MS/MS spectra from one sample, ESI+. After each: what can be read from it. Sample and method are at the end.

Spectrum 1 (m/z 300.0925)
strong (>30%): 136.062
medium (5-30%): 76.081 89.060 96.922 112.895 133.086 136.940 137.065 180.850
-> Low-mass fragments fit 136.062 C5H6N5+, 89.060 C4H9O2+. Often a marker: 136.062 (protonated adenine); isomers are possible. Formula: undetermined. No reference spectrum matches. Observed at 0.8 min.

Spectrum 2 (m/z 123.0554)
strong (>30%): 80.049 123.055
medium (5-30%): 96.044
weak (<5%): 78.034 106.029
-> Likely Nicotinamide, NC(=O)c1cccnc1 (C6H6N2O, [M+H]+). Likely class: Pyridines and derivatives. Observed at 0.8 min.
Structure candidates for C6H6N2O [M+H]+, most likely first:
Nicotinamide, NC(=O)c1cccnc1 (89%)
none of these (11%)
Peaks:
80.049 C5H6N+ (loss of HNCO)
96.044 C5H6NO+ (loss of HCN)
123.055 precursor

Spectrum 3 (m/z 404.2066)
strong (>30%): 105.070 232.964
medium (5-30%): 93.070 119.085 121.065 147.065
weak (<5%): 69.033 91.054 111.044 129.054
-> Ion formula probably C22H30NO6+. This scan alone may not settle the call. Some main peaks are unassigned, so the spectrum may be mixed. Observed at 0.6 min.

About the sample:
Acquired on: Thermo Fusion
Method: positive ion mode
Material: metabolite standards
Run type: standard
Dataset: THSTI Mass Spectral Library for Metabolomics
